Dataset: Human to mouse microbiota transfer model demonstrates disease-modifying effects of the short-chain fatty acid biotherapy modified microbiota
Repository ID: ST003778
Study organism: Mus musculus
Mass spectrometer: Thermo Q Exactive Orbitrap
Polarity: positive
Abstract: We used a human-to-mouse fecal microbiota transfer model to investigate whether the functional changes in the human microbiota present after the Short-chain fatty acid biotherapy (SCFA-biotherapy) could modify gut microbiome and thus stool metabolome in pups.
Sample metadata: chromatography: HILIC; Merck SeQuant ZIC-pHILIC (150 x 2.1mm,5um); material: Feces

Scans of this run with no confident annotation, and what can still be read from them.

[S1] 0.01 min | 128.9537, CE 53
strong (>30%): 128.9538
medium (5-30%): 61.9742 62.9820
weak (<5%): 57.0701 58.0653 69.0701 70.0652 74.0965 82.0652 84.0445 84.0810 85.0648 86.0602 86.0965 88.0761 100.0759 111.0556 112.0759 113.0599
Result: No confident match or formula.

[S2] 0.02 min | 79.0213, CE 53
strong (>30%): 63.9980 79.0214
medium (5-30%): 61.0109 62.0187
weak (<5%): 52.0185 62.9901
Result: Best structure, with high confidence: Dimethyl sulfoxide, C[S+](C)[O-] (C2H6OS, [M+H]+). (p = 0.90).
Peak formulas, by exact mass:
79.0214 C2H7OS+ (precursor)
62.9901 CH3OS+
61.0109 C2H5S+
Candidates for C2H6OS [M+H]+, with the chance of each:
0.90 Dimethyl sulfoxide, C[S+](C)[O-]
0.10 other

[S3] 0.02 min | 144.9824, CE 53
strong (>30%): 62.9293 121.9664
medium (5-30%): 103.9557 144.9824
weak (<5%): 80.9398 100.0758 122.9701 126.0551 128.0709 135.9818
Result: Reads as inorganic or metal-containing ion. (p = 0.80)

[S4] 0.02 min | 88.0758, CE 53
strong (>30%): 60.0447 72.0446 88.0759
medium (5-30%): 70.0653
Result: Best ion formula, uncertain: C4H10NO+. This spectrum alone may not be enough to confirm it. (p = 0.67).
Peak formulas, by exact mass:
88.0759 C4H10NO+ (precursor)
72.0446 C3H6NO+
70.0653 C4H8N+
60.0447 C2H6NO+
Candidates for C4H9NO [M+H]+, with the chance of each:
0.11 Butyramide, CCCC(N)=O
0.09 Dimethylacetamide, CC(=O)N(C)C
0.04 Isobutyramide, CC(C)C(N)=O
0.04 3-aminobut-3-en-1-ol, C=C(N)CCO
0.72 other

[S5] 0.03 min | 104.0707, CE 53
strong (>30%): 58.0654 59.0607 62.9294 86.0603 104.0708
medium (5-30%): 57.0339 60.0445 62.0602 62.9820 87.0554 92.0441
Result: C4H10NO2+; most likely C4H9NO2 as [M+H]+. No structure assigned.

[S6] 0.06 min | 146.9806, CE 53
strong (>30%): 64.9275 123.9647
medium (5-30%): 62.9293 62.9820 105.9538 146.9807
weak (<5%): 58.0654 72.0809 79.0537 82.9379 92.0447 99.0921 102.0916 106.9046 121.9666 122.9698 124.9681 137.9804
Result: Reads as inorganic or metal-containing ion. (p = 0.80)

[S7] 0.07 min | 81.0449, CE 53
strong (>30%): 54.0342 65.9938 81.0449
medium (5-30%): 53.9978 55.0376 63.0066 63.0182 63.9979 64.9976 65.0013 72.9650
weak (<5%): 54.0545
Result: C4H5N2+; most likely C4H4N2 as [M+H]+. No structure assigned.

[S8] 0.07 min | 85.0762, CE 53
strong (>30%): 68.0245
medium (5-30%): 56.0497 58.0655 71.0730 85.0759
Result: C4H9N2+; most likely C4H8N2 as [M+H]+. No structure assigned.

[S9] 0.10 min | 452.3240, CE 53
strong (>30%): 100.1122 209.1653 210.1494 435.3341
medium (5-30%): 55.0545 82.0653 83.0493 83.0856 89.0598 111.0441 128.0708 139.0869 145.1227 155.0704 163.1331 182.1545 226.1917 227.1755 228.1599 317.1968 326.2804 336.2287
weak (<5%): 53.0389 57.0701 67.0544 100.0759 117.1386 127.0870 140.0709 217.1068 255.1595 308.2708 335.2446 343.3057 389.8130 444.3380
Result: Candidate ion formulas, none certain: C23H42N5O4+ (88% of fragment height). By mass alone: 163.1331 C8H19O3+, 155.0704 C8H11O3+, 145.1227 C8H17O2+, 139.0869 C7H11N2O+, 128.0708 C6H10NO2+, 111.0441 C6H7O2+, 100.1122 C6H14N+, 89.0598 C4H9O2+, 83.0856 C6H11+, 83.0493 C5H7O+, 82.0653 C5H8N+, 55.0545 C4H7+.

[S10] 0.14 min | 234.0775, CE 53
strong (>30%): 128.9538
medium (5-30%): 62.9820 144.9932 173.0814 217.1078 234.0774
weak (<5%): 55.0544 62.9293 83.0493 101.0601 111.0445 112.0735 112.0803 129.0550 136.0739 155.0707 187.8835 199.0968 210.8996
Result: Best ion formula, uncertain: C7H17NNaO4S+. Much of the strong signal is not assigned to this ion.

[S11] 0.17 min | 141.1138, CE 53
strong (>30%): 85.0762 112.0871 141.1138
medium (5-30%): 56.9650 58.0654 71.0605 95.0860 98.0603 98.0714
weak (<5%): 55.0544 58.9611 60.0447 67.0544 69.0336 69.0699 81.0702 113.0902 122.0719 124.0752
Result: [M+H]+ of C6H12N4, probably Methenamine, C1N2CN3CN1CN(C2)C3. Class: Diazinanes. (p = 0.86).
Peak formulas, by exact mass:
141.1138 C6H13N4+ (precursor)
112.0871 C5H10N3+
98.0714 C4H8N3+
85.0762 C4H9N2+
71.0605 C3H7N2+
58.0654 C3H8N+
55.0544 C4H7+
Candidates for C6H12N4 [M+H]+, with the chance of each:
0.86 Methenamine, C1N2CN3CN1CN(C2)C3
0.14 other

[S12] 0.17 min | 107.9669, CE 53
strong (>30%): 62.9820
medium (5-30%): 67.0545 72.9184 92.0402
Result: Reads as inorganic or metal-containing ion. (p = 0.65)

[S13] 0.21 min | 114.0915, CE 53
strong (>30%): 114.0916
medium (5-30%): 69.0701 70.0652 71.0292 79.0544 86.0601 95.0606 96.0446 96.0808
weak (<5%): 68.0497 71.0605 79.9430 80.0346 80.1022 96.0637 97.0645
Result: The ion is C6H12NO+.

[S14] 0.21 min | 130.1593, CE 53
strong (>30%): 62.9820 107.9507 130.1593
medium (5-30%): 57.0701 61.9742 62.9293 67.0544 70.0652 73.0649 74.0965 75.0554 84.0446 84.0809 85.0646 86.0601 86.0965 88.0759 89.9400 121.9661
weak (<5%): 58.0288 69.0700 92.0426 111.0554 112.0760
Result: Best ion formula, uncertain: C8H20N+.

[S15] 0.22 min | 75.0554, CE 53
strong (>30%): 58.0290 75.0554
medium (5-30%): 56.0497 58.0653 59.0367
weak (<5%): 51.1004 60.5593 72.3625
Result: C2H7N2O+; most likely C2H6N2O as [M+H]+. No structure assigned. (p = 0.80).
Peak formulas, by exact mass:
75.0554 C2H7N2O+ (precursor)
58.0290 C2H4NO+
Candidates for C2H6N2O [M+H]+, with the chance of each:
0.16 Acethydrazide, CC(=O)NN
0.05 Glycinamide, NCC(N)=O
0.04 Methylurea, CNC(N)=O
0.75 other

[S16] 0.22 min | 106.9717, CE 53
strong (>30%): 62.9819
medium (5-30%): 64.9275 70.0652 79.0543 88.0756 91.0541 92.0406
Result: Neutral losses: CO2 to 62.9819.
